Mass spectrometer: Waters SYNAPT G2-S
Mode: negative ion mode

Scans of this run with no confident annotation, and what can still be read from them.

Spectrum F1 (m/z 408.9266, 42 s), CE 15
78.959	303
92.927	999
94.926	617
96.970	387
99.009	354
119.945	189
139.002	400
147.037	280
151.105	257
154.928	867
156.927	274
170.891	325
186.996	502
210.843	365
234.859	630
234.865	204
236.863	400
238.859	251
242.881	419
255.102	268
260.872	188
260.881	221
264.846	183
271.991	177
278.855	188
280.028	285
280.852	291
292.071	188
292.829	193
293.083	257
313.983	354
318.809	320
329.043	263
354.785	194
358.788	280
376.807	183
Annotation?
No formula scored well. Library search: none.

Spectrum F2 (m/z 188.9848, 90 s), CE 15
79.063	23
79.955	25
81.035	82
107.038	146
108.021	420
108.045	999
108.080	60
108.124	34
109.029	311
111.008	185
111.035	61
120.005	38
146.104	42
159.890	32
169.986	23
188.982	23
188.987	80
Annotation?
Ion formula probably C6H5O5S-. This scan alone may not settle the call. Some main peaks are unassigned, so the spectrum may be mixed.

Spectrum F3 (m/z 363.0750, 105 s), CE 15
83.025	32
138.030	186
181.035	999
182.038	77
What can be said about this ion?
Ion formula probably C15H15N4O5S-. (p = 0.52).
Annotated peaks: 138.030 = C5H4N3O2- | 181.035 = C6H5N4O3- (loss of C9H10O2S)
